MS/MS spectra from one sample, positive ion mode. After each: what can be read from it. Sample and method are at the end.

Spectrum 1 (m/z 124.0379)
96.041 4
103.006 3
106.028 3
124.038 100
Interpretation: Tentative composition C6H6NO2+. This scan alone may not settle the call. RT = 288 s

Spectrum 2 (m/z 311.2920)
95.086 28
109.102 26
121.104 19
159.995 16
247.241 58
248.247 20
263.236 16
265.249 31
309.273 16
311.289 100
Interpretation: Precursor loses C2H6O to 265.249. Fragments with one fitting formula: 109.102 C8H13+. RT = 359 s

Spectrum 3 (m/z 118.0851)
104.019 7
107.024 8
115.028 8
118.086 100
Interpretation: Tentative composition C5H12NO2+. This scan alone may not settle the call. RT = 317 s

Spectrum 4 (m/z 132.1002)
86.095 100 C5H12N+ (CH2O2 lost)
88.012 7
90.902 6
93.022 7
113.960 6
115.964 10
132.101 58 precursor
Interpretation: [M+H]+ of C6H13NO2; a weak lead is Leucine, CC(C)CC(N)C(=O)O or something close to it. Class: Carboxylic acids and derivatives. Confidence 0.51. RT = 364 s.
Possible structures for C6H13NO2 [M+H]+ (probability): 51% Leucine, CC(C)CC(N)C(=O)O; 7% Isoleucine, CCC(C)C(N)C(=O)O; 42% something else

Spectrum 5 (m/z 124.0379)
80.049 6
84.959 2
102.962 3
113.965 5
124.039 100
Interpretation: Ion formula C6H6NO2+; adduct and structure open. This scan alone may not settle the call. RT = 355 s

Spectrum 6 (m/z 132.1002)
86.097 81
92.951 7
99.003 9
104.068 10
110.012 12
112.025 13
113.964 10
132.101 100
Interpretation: Precursor loses C2H4 to 104.068. Fragments with one fitting formula: 86.097 C5H12N+. Possible markers: 86.097 (leucine or isoleucine immonium). RT = 296 s

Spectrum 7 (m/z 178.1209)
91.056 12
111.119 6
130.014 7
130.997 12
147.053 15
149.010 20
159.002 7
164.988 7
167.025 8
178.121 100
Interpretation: Ion formula C11H16NO+; adduct and structure open. This scan alone may not settle the call. RT = 300 s

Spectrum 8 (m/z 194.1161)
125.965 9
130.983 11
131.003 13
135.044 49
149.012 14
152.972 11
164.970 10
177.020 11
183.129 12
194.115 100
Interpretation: Ion formula C11H16NO2+; adduct and structure open. This scan alone may not settle the call. RT = 285 s

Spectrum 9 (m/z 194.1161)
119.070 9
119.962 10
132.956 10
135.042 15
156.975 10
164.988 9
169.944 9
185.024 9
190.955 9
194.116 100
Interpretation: Tentative composition C11H16NO2+. This scan alone may not settle the call. RT = 316 s

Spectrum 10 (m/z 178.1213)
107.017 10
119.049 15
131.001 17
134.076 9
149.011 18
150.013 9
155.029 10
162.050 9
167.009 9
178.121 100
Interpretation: Ion formula C11H16NO+; adduct and structure open. This scan alone may not settle the call. RT = 302 s

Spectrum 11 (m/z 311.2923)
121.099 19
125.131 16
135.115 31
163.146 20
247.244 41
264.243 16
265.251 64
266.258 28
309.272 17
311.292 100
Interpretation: Ion C20H39O2+, likely [M+H]+ of C20H38O2; structure open. RT = 318 s

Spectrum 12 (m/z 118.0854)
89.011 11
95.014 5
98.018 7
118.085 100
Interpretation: Tentative composition C5H12NO2+. RT = 282 s

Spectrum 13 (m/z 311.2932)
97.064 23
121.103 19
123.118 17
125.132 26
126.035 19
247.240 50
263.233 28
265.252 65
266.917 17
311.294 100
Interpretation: Tentative composition C20H39O2+. RT = 348 s

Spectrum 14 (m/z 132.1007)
86.097 81 C5H12N+ (CH2O2 lost)
100.941 8
132.101 100 precursor
Interpretation: [M+H]+ of C6H13NO2; a weak lead is Leucine, CC(C)CC(N)C(=O)O or something close to it. This scan alone may not settle the call. Confidence 0.56. RT = 297 s.
Possible structures for C6H13NO2 [M+H]+ (probability): 56% Leucine, CC(C)CC(N)C(=O)O; 5% Isoleucine, CCC(C)C(N)C(=O)O; 39% something else

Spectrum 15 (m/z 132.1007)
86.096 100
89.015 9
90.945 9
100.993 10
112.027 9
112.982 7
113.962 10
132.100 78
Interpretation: Candidate ion formulas, none certain: C6H14NO2+ (score 0.14, explains 36%). Precursor loses CH2O2 to 86.096. Fragments with one fitting formula: 86.096 C5H12N+. Possible markers: 86.096 (leucine or isoleucine immonium). RT = 295 s

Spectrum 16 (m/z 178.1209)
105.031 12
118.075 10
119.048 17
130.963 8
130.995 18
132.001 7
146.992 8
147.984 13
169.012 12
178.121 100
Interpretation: Ion formula C11H16NO+; adduct and structure open. This scan alone may not settle the call. RT = 301 s

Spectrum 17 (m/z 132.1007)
80.006 8
86.096 77 C5H12N+ (CH2O2 lost)
86.975 6
104.007 9
106.017 8
130.014 12
132.101 100 precursor
Interpretation: Ion C6H14NO2+, likely [M+H]+ of C6H13NO2; structure open. Class: Carboxylic acids and derivatives. Confidence 0.74. RT = 327 s.
Possible structures for C6H13NO2 [M+H]+ (probability): 21% Isoleucine, CCC(C)C(N)C(=O)O; 4% Leucine, CC(C)CC(N)C(=O)O; 75% something else

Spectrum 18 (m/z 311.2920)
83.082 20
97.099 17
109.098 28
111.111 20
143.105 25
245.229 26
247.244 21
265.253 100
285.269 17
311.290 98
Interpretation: Candidate ion formulas, none certain: C20H39O2+ (score 0.18, explains 36%). Fragments with one fitting formula: 97.099 C7H13+. RT = 284 s

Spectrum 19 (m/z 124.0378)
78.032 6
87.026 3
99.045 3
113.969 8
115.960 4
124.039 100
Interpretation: Ion formula C6H6NO2+; adduct and structure open. This scan alone may not settle the call. RT = 356 s

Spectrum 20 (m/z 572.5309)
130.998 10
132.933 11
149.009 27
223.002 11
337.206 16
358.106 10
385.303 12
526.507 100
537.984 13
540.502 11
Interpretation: Precursor loses CH4O to 540.502. RT = 289 s

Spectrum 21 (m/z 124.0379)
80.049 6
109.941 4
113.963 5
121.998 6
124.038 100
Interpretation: Ion formula C6H6NO2+; adduct and structure open. This scan alone may not settle the call. RT = 291 s

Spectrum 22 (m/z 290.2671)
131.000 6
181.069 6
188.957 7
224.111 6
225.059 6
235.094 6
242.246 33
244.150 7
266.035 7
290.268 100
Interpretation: Tentative composition C16H36NO3+. This scan alone may not settle the call. RT = 346 s

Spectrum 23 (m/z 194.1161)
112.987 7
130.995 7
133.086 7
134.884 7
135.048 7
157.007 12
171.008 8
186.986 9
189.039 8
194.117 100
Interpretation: Tentative composition C11H16NO2+. This scan alone may not settle the call. RT = 314 s

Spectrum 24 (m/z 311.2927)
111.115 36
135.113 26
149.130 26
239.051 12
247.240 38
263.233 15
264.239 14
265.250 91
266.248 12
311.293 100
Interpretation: Likely the lipid FA 18:1 ethyl ester (C20H38O2, [M+H]+). RT = 320 s

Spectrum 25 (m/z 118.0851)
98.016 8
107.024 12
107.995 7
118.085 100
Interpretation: Tentative composition C5H12NO2+. This scan alone may not settle the call. RT = 358 s

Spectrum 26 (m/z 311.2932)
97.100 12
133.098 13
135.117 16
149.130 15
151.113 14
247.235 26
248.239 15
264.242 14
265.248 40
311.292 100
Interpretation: Tentative composition C20H39O2+. RT = 316 s

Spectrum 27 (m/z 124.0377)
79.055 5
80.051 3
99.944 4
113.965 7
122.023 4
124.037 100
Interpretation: Reads as inorganic or metal-containing ion. This scan alone may not settle the call. Confidence 0.61. RT = 298 s

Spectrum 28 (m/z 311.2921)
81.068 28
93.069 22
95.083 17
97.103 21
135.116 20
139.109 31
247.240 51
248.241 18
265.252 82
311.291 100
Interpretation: Ion C20H39O2+, likely [M+H]+ of C20H38O2; structure open. RT = 283 s

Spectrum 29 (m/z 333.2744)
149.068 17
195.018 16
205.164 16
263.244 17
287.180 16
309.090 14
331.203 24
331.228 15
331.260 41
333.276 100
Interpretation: Tentative composition C20H38NaO2+. This ion alone may not settle the call. RT = 325 s

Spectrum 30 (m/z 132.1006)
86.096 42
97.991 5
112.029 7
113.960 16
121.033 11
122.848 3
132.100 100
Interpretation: Precursor loses CH2O2 to 86.096. Fragments with one fitting formula: 86.096 C5H12N+. Possible markers: 86.096 (leucine or isoleucine immonium). RT = 362 s

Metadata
Mass spectrometer: maXis
Sample metadata: run type: blank
Title: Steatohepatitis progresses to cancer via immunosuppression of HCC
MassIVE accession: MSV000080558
